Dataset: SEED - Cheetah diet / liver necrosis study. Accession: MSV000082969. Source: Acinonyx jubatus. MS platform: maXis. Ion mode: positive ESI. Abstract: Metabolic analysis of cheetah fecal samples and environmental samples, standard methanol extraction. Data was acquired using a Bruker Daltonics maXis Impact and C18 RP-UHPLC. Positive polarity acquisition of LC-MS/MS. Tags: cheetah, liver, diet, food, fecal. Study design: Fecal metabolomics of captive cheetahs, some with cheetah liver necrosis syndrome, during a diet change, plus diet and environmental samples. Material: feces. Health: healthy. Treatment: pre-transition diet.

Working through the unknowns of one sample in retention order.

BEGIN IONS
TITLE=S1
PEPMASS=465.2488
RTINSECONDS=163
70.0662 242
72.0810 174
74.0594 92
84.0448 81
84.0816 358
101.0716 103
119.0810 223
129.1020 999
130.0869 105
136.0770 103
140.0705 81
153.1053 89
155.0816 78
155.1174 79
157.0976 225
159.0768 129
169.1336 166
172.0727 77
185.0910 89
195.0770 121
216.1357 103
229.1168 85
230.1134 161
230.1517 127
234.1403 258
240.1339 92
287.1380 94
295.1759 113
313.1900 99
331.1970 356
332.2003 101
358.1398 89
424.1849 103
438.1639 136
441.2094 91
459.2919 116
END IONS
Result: By mass alone: 169.1336 C9H17N2O+, 159.0768 C6H11N2O3+, 157.0976 C7H13N2O2+, 155.0816 C7H11N2O2+, 140.0705 C7H10NO2+, 130.0869 C6H12NO2+, 129.1020 C6H13N2O+, 101.0716 C4H9N2O+, 84.0448 C4H6NO+, 72.0810 C4H10N+.

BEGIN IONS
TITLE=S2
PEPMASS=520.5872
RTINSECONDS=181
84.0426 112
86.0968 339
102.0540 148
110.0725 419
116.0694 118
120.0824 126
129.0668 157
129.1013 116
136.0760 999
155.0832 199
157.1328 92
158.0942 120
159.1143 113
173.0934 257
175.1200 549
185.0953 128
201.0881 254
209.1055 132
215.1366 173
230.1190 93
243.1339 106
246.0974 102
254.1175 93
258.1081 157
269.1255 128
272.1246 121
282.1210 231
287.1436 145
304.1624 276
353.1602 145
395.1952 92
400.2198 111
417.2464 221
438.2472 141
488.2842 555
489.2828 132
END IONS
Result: By mass alone: 136.0760 C8H10NO+, 86.0968 C5H12N+.

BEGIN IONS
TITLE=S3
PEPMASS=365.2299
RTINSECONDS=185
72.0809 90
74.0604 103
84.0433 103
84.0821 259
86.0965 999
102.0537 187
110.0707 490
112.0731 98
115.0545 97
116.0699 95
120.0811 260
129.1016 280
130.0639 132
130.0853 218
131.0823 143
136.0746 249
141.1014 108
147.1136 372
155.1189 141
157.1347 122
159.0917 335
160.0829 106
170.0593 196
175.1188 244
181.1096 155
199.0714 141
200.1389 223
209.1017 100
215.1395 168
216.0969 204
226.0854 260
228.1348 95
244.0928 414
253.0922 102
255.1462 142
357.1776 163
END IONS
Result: By mass alone: 159.0917 C10H11N2+, 120.0811 C8H10N+, 115.0545 C9H7+, 86.0965 C5H12N+, 74.0604 C3H8NO+, 72.0809 C4H10N+.

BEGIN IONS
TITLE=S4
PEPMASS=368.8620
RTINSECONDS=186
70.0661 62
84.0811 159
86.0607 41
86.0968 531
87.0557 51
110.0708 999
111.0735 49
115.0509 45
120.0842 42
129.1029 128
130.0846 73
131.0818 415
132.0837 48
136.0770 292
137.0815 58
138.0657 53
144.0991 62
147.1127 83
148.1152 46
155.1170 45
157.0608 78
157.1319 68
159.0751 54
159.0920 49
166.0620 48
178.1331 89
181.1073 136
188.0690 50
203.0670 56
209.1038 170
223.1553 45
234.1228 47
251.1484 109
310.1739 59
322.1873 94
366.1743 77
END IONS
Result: By mass alone: 157.0608 C6H9N2O3+, 147.1127 C6H15N2O2+, 138.0657 C6H8N3O+, 131.0818 C5H11N2O2+, 129.1029 C6H13N2O+, 110.0708 C5H8N3+, 87.0557 C3H7N2O+, 86.0968 C5H12N+, 84.0811 C5H10N+.

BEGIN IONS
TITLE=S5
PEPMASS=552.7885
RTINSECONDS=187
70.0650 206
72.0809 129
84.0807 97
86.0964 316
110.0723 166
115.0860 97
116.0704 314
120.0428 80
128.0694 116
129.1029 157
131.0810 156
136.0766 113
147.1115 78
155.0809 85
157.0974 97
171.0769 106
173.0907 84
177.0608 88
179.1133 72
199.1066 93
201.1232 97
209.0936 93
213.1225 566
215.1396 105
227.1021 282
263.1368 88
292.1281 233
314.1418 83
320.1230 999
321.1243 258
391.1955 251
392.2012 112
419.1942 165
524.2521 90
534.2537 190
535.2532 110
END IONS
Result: By mass alone: 171.0769 C7H11N2O3+, 157.0974 C7H13N2O2+, 131.0810 C5H11N2O2+, 129.1029 C6H13N2O+, 116.0704 C5H10NO2+, 86.0964 C5H12N+, 84.0807 C5H10N+, 72.0809 C4H10N+, 70.0650 C4H8N+.

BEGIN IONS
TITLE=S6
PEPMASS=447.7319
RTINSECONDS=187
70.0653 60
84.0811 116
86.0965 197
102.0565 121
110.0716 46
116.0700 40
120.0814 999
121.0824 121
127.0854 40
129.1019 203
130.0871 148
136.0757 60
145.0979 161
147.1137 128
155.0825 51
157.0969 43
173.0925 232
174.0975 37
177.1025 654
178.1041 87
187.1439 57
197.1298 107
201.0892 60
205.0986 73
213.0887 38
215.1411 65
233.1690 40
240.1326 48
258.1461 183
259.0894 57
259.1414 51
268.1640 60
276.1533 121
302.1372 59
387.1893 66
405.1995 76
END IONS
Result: By mass alone: 173.0925 C7H13N2O3+, 145.0979 C6H13N2O2+, 136.0757 C8H10NO+, 120.0814 C8H10N+, 86.0965 C5H12N+, 84.0811 C5H10N+, 70.0653 C4H8N+.

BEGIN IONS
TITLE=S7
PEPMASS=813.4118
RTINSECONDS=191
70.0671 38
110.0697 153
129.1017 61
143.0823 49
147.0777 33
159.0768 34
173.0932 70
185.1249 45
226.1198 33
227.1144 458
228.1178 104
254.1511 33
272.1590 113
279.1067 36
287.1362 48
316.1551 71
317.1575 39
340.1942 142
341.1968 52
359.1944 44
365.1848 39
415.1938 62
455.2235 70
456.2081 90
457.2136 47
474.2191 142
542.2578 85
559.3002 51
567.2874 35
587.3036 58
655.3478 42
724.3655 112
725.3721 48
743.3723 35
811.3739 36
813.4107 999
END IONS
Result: Likely formula C34H56N10O13 ([M+H]+, ion C34H57N10O13+).
Peak assignments: 129.1017 C6H13N2O+ | 143.0823 C6H11N2O2+ | 159.0768 C6H11N2O3+ | 173.0932 C7H13N2O3+ | 227.1144 C9H15N4O3+ | 340.1942 C10H26N7O6+ | 359.1944 C16H23N8O2+ | 813.4107 C34H57N10O13+ precursor

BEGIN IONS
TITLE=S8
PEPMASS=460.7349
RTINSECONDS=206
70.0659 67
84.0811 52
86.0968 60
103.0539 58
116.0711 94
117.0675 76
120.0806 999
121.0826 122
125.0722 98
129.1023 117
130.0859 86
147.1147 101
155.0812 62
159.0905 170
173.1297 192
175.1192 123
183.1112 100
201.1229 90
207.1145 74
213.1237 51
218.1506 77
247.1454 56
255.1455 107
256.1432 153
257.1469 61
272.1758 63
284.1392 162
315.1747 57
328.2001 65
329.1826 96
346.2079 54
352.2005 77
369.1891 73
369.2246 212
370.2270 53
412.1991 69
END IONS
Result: By mass alone: 129.1023 C6H13N2O+, 120.0806 C8H10N+, 116.0711 C5H10NO2+, 103.0539 C8H7+, 86.0968 C5H12N+, 84.0811 C5H10N+.

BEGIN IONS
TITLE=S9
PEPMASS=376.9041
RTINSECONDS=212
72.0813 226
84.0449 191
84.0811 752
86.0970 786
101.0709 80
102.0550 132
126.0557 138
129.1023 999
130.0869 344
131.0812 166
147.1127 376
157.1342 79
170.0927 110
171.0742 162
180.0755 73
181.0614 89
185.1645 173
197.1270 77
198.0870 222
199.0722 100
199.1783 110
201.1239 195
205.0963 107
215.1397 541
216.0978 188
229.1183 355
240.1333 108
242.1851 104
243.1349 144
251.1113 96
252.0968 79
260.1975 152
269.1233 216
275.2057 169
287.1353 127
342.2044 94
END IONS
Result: By mass alone: 170.0927 C7H12N3O2+, 157.1342 C8H17N2O+, 147.1127 C6H15N2O2+, 131.0812 C5H11N2O2+, 130.0869 C6H12NO2+, 129.1023 C6H13N2O+, 126.0557 C6H8NO2+, 102.0550 C4H8NO2+, 101.0709 C4H9N2O+, 86.0970 C5H12N+, 84.0811 C5H10N+, 84.0449 C4H6NO+, 72.0813 C4H10N+.

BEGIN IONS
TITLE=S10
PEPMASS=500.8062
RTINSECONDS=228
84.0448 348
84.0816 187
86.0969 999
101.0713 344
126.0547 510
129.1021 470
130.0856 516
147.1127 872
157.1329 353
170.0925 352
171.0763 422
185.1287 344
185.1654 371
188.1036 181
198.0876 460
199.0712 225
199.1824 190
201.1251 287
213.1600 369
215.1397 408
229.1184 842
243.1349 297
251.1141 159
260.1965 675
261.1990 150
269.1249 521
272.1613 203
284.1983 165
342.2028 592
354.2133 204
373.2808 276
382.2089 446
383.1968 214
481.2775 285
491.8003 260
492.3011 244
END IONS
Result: By mass alone: 171.0763 C7H11N2O3+, 170.0925 C7H12N3O2+, 147.1127 C6H15N2O2+, 129.1021 C6H13N2O+, 126.0547 C6H8NO2+, 101.0713 C4H9N2O+, 86.0969 C5H12N+, 84.0448 C4H6NO+.

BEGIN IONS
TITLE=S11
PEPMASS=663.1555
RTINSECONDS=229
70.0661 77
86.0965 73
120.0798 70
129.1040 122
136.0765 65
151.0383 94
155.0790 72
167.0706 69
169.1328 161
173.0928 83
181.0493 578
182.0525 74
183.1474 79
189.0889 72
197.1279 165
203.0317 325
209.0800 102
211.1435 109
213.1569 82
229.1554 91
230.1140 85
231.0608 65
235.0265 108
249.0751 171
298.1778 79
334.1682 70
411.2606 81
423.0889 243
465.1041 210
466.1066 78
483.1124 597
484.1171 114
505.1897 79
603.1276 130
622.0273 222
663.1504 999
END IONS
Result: By mass alone: 173.0928 C7H13N2O3+, 86.0965 C5H12N+.

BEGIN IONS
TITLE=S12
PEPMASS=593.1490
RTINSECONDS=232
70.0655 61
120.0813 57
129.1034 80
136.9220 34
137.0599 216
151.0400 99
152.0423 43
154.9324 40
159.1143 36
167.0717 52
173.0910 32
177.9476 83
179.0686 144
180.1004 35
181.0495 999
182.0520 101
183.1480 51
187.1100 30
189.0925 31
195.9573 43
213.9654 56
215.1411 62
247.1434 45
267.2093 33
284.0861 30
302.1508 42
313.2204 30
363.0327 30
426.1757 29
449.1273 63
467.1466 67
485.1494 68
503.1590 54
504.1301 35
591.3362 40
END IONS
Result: By mass alone: 120.0813 C8H10N+, 70.0655 C4H8N+.

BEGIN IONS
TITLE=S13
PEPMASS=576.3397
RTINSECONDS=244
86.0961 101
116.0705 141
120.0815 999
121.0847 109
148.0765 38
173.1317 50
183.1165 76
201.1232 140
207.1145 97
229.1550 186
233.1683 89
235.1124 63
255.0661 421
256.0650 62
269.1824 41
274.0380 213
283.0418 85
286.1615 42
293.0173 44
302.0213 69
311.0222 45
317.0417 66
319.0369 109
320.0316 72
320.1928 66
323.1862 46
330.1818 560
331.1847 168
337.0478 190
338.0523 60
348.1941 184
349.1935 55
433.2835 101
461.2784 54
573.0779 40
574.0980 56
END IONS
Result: Tentative composition C29H46N5O7+. This scan alone may not settle the call.
Peak assignments: 86.0961 C5H12N+ | 116.0705 C5H10NO2+ | 120.0815 C8H10N+ | 173.1317 C13H17+ | 183.1165 C14H15+ | 201.1232 C9H17N2O3+ | 229.1550 C11H21N2O3+ | 235.1124 C17H15O+ | 269.1824 C9H25N4O5+ | 286.1615 C9H24N3O7+ | 320.1928 C12H26N5O5+ | 330.1818 C18H24N3O3+ | 348.1941 C20H28O5+•

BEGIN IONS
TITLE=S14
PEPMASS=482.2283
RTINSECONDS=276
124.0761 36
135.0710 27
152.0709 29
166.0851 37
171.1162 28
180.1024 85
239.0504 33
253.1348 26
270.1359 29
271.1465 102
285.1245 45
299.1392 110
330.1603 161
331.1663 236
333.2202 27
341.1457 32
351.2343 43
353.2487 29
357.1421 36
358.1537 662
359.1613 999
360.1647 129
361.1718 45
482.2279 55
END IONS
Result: Likely formula C26H31N3O6 ([M+H]+, ion C26H32N3O6+).
Peak assignments: 180.1024 C10H14NO2+ | 285.1245 C16H17N2O3+ | 299.1392 C17H19N2O3+ | 330.1603 C21H20N3O+ | 331.1663 C18H23N2O4+ | 358.1537 C19H22N2O5+• | 359.1613 C19H23N2O5+ | 482.2279 C26H32N3O6+ precursor

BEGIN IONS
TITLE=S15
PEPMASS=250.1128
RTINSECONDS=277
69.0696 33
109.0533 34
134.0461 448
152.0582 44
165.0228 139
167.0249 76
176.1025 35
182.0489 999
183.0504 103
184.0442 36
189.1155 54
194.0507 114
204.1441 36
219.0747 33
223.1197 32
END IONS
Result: Losses from the precursor: C4H8 to 194.0507. By mass alone: 134.0461 C5H4N5+.

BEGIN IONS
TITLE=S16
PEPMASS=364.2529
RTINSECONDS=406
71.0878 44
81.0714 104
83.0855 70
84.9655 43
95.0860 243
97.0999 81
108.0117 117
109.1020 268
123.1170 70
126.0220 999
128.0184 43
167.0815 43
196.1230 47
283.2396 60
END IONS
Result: [M+H]+ of C18H37NO4S; a weak lead is Tau-C16:0, CCCCCCCCCCCCCCCC(=O)NCCS(=O)(=O)O or something close to it.
Peak assignments: 83.0855 C6H11+ | 95.0860 C7H11+ | 108.0117 C2H6NO2S+ | 109.1020 C8H13+ | 123.1170 C9H15+ | 126.0220 C2H8NO3S+
Ranked candidates for C18H37NO4S [M+H]+: Tau-C16:0, CCCCCCCCCCCCCCCC(=O)NCCS(=O)(=O)O, p=0.66 | something else, p=0.34

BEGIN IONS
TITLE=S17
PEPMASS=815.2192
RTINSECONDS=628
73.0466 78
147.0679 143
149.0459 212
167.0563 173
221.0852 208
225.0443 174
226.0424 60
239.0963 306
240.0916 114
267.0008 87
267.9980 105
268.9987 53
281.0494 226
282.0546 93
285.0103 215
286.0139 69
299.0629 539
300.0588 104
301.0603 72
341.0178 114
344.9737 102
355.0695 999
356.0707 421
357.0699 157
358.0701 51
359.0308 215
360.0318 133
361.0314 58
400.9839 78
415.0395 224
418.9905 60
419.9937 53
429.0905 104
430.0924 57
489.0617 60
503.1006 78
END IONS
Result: By mass alone: 167.0563 C6H7N4O2+, 149.0459 C6H5N4O+.
